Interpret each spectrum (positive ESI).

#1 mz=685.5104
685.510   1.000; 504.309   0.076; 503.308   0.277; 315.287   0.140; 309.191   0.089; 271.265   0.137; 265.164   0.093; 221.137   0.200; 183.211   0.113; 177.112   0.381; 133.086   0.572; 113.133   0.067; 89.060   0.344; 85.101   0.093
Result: Tentatively CCCCCCCCCCCCCOCCOCCOCCOCCOCCOCCOCCOCCOCCOCCOCCO or a related isomer (C35H72O12, [M+H]+). Likely class: Organooxygen compounds. (p = 0.51). RT = 6.5 min.
Chance of each structure for C35H72O12 [M+H]+: CCCCCCCCCCCCCOCCOCCOCCOCCOCCOCCOCCOCCOCCOCCOCCO (0.37); CC(C)CCCCCCCCCCOCCOCCOCCOCCOCCOCCOCCOCCOCCOCCOCCO (0.04); other (0.59)
Peaks: 85.101 = C6H13+; 89.060 = C4H9O2+; 113.133 = C8H17+; 133.086 = C6H13O3+; 177.112 = C8H17O4+; 183.211 = C13H27+; 221.137 = C10H21O5+; 265.164 = C12H25O6+; 309.191 = C14H29O7+; 503.308 = C22H47O12+; 685.510 = C35H73O12+ (precursor)

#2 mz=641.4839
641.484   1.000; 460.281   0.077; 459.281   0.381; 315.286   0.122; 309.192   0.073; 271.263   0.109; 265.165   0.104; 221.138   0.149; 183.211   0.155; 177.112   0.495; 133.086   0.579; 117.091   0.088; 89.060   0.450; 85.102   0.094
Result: Tentatively C13-Alcohol-10-ethoxylate, CCCCCCCCCCCCCOCCOCCOCCOCCOCCOCCOCCOCCOCCOCCO or a related isomer (C33H68O11, [M+H]+). Likely class: Organooxygen compounds. (p = 0.51). RT = 6.5 min.
Chance of each structure for C33H68O11 [M+H]+: C13-Alcohol-10-ethoxylate, CCCCCCCCCCCCCOCCOCCOCCOCCOCCOCCOCCOCCOCCOCCO (0.34); CC(C)CCCCCCCCCCOCCOCCOCCOCCOCCOCCOCCOCCOCCOCCO (0.03); other (0.63)
Peaks: 85.102 = C6H13+; 89.060 = C4H9O2+; 117.091 = C6H13O2+; 133.086 = C6H13O3+; 177.112 = C8H17O4+; 183.211 = C13H27+; 221.138 = C10H21O5+; 265.165 = C12H25O6+; 271.263 = C17H35O2+; 309.192 = C14H29O7+; 459.281 = C20H43O11+; 641.484 = C33H69O11+ (precursor)

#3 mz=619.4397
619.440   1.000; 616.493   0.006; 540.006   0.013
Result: Tentative composition C31H64NaO10+. This ion alone may not settle the call. RT = 6.5 min

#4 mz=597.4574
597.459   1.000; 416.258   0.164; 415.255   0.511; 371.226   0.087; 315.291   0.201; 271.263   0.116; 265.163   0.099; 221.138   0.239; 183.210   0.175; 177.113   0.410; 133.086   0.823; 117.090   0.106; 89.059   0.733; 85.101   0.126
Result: Likely formula C31H64O10 ([M+H]+, ion C31H65O10+). Likely class: Organooxygen compounds. (p = 0.84). RT = 6.5 min.
Chance of each structure for C31H64O10 [M+H]+: CCCCCCCCCCCCCOCCOCCOCCOCCOCCOCCOCCOCCOCCO (0.35); CCCCCCCCCCC(C)COCCOCCOCCOCCOCCOCCOCCOCCOCCO (0.04); CC(C)CCCCCCCCCCOCCOCCOCCOCCOCCOCCOCCOCCOCCO (0.04); CCCCCCCC(CCCCC)OCCOCCOCCOCCOCCOCCOCCOCCOCCO (0.03); other (0.54)
Peaks: 85.101 = C6H13+; 89.059 = C4H9O2+; 117.090 = C6H13O2+; 133.086 = C6H13O3+; 183.210 = C13H27+; 221.138 = C10H21O5+; 265.163 = C12H25O6+; 271.263 = C17H35O2+; 371.226 = C16H35O9+; 415.255 = C18H39O10+; 597.459 = C31H65O10+ (precursor)

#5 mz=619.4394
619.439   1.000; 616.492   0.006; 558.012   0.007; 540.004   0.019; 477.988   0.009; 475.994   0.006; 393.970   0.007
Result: The ion is C31H64NaO10+. This ion alone may not settle the call. RT = 6.6 min

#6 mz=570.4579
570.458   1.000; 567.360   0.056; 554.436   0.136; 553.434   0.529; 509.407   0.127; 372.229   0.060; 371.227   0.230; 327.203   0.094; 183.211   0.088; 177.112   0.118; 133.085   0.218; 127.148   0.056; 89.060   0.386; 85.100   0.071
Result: The ion is C29H64NO9+. This scan alone may not settle the call. (p = 0.96). RT = 6.7 min.
Chance of each structure for C29H60O9 [M+NH4]+: CCCCCCCCCCCCCOCCOCCOCCOCCOCCOCCOCCOCCO (0.19); other (0.81)
Peaks: 85.100 = C6H13+; 89.060 = C4H9O2+; 127.148 = C9H19+; 133.085 = C6H13O3+; 177.112 = C8H17O4+; 183.211 = C13H27+; 371.227 = C16H35O9+; 570.458 = C29H64NO9+ (precursor)

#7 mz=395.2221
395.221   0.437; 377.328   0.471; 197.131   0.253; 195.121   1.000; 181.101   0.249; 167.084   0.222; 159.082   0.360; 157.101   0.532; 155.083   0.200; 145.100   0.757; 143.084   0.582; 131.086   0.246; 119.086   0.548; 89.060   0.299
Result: The ion is C25H31O4+. This scan alone may not settle the call. RT = 6.7 min

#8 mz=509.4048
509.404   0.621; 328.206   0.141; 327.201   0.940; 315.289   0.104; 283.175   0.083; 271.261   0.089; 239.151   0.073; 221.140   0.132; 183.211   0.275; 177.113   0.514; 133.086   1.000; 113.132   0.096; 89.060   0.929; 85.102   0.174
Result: Likely formula C27H56O8 ([M+H]+, ion C27H57O8+). (p = 0.89). RT = 6.7 min.
Chance of each structure for C27H56O8 [M+H]+: CCCCCCCCCCCCCOCCOCCOCCOCCOCCOCCOCCO (0.27); CC(C)CCCCCCCCCCOCCOCCOCCOCCOCCOCCOCCO (0.11); other (0.62)
Peaks: 85.102 = C6H13+; 113.132 = C8H17+; 183.211 = C13H27+; 283.175 = C12H27O7+; 315.289 = C19H39O3+; 327.201 = C14H31O8+; 509.404 = C27H57O8+ (precursor)

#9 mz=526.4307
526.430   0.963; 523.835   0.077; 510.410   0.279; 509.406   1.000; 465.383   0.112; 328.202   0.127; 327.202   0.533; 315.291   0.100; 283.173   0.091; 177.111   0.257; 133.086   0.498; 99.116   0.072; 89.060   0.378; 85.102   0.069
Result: Likely formula C27H56O8 ([M+NH4]+, ion C27H60NO8+). (p = 0.90). RT = 6.7 min.
Chance of each structure for C27H56O8 [M+NH4]+: CCCCCCCCCCCCCOCCOCCOCCOCCOCCOCCOCCO (0.23); CC(C)CCCCCCCCCCOCCOCCOCCOCCOCCOCCOCCO (0.16); other (0.61)
Peaks: 85.102 = C6H13+; 99.116 = C7H15+; 327.202 = C14H31O8+; 509.406 = C27H57O8+ (loss of NH3); 526.430 = C27H60NO8+ (precursor)

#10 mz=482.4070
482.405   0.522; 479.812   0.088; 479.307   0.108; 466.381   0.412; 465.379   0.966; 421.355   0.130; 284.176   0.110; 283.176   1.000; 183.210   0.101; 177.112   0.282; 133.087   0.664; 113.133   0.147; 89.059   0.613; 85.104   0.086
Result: Likely formula C25H52O7 ([M+NH4]+, ion C25H56NO7+). (p = 0.88). RT = 6.7 min.
Chance of each structure for C25H52O7 [M+NH4]+: CCCCCCCCCCCCCOCCOCCOCCOCCOCCOCCO (0.33); CC(C)CCCCCCCCCCOCCOCCOCCOCCOCCOCCO (0.15); other (0.52)
Peaks: 113.133 = C8H17+; 183.210 = C13H27+; 283.176 = C12H27O7+; 465.379 = C25H53O7+ (loss of NH3); 482.405 = C25H56NO7+ (precursor)

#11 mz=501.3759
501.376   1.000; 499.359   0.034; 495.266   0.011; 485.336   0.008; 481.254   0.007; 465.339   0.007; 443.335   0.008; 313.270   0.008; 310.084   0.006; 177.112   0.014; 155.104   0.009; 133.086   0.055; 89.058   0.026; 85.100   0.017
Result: Tentative composition C26H54NaO7+. RT = 6.7 min

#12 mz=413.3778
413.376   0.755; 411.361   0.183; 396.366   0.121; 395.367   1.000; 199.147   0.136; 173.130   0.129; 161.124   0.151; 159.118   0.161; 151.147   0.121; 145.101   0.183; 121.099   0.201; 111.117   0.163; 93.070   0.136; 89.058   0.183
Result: The ion is C29H49O+. RT = 6.7 min

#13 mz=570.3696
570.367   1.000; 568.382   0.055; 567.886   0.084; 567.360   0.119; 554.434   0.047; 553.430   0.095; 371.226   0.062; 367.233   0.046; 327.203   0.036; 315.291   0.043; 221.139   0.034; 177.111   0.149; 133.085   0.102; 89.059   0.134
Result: By mass alone: 89.059 C4H9O2+. Often a marker: 89.059 (polyethylene glycol unit); isomers are possible. RT = 6.7 min

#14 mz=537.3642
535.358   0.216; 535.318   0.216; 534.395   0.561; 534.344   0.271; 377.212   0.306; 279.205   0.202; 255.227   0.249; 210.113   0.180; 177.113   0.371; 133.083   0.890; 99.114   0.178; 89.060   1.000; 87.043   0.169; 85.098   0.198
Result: By mass alone: 89.060 C4H9O2+. Often a marker: 89.060 (polyethylene glycol unit); isomers are possible. RT = 6.8 min

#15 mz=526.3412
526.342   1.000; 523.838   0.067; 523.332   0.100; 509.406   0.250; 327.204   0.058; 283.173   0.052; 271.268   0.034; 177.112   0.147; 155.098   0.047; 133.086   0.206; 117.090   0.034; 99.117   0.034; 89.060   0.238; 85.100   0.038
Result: By mass alone: 133.086 C6H13O3+, 99.117 C7H15+, 89.060 C4H9O2+. Often a marker: 133.086 (polyethylene glycol unit), 89.060 (polyethylene glycol unit); isomers are possible. RT = 6.8 min

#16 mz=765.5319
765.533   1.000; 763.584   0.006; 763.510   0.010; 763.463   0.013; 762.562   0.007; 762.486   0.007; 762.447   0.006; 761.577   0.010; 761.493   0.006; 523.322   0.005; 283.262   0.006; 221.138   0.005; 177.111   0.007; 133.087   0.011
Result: Tentative composition C38H78NaO13+. This ion alone may not settle the call. RT = 6.8 min

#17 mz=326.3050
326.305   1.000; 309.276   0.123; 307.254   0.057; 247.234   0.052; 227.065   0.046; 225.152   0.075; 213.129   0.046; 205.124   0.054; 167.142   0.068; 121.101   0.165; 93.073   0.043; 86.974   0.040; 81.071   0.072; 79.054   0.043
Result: The ion is C20H40NO2+. RT = 6.8 min

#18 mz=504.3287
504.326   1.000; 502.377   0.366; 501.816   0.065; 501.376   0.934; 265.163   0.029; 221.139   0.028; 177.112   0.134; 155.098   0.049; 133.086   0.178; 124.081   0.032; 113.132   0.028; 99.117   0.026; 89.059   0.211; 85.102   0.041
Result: By mass alone: 133.086 C6H13O3+, 89.059 C4H9O2+. Often a marker: 133.086 (polyethylene glycol unit), 89.059 (polyethylene glycol unit); isomers are possible. RT = 6.8 min

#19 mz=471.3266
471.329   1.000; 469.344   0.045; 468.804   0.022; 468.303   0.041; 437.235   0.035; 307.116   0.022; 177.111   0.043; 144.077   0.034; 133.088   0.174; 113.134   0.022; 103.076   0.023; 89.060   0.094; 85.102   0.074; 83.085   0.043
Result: By mass alone: 103.076 C5H11O2+, 89.060 C4H9O2+, 85.102 C6H13+, 83.085 C6H11+. Often a marker: 89.060 (polyethylene glycol unit); isomers are possible. RT = 6.8 min

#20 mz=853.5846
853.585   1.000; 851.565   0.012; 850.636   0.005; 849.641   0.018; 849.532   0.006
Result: Tentative composition C42H86NaO15+. This ion alone may not settle the call. RT = 6.8 min

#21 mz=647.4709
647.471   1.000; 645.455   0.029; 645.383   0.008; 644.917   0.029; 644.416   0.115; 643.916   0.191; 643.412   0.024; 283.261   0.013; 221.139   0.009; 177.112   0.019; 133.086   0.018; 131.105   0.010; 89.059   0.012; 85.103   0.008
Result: By mass alone: 133.086 C6H13O3+, 89.059 C4H9O2+. RT = 6.8 min

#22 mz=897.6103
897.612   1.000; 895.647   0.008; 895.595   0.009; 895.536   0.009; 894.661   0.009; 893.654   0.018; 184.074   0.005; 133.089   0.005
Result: Tentative composition C44H90NaO16+. This ion alone may not settle the call. RT = 6.8 min

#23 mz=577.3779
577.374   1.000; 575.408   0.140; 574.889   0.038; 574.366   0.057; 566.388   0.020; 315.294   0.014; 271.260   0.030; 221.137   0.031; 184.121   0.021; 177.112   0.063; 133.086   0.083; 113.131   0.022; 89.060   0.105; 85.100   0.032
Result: By mass alone: 133.086 C6H13O3+, 89.060 C4H9O2+. Often a marker: 133.086 (polyethylene glycol unit), 89.060 (polyethylene glycol unit); isomers are possible. RT = 6.9 min

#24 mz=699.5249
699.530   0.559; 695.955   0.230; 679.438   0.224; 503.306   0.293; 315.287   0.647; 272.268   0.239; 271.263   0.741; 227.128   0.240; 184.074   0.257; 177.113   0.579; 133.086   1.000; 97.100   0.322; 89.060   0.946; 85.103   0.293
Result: By mass alone: 133.086 C6H13O3+, 89.060 C4H9O2+. Often a marker: 133.086 (polyethylene glycol unit), 89.060 (polyethylene glycol unit); isomers are possible. RT = 6.9 min

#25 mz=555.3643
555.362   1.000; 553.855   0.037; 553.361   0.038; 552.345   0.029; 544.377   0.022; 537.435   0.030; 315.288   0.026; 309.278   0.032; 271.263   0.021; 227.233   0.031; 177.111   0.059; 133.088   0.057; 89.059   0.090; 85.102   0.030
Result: By mass alone: 89.059 C4H9O2+. Often a marker: 89.059 (polyethylene glycol unit); isomers are possible. RT = 6.9 min

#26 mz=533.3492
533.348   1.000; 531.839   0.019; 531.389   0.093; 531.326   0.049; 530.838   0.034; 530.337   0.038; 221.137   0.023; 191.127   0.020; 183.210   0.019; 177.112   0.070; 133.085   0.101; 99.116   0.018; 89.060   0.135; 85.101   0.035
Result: By mass alone: 99.116 C7H15+, 89.060 C4H9O2+, 85.101 C6H13+. Often a marker: 89.060 (polyethylene glycol unit); isomers are possible. RT = 6.9 min

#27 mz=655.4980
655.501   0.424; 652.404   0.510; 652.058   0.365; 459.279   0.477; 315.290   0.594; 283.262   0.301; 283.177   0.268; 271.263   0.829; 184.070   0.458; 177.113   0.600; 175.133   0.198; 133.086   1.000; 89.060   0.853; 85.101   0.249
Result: By mass alone: 133.086 C6H13O3+, 89.060 C4H9O2+, 85.101 C6H13+. Often a marker: 133.086 (polyethylene glycol unit), 89.060 (polyethylene glycol unit); isomers are possible. RT = 6.9 min

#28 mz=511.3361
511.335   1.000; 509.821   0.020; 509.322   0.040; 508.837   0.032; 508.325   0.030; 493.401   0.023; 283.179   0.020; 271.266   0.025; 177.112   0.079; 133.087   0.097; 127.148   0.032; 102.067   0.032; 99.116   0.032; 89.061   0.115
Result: By mass alone: 127.148 C9H19+. RT = 7.0 min

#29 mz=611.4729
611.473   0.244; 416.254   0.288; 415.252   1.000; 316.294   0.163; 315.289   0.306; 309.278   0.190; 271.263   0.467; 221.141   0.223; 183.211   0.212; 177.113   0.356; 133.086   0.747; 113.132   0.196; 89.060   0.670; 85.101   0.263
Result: Likely formula C32H66O10 ([M+H]+, ion C32H67O10+). (p = 0.86). RT = 7.0 min.
Chance of each structure for C32H66O10 [M+H]+: CCCCCCCCCCCCCCOCCOCCOCCOCCOCCOCCOCCOCCOCCO (0.21); other (0.79)
Peaks: 85.101 = C6H13+; 89.060 = C4H9O2+; 113.132 = C8H17+; 133.086 = C6H13O3+; 183.211 = C13H27+; 271.263 = C17H35O2+; 309.278 = C20H37O2+; 315.289 = C19H39O3+; 415.252 = C18H39O10+; 611.473 = C32H67O10+ (precursor)
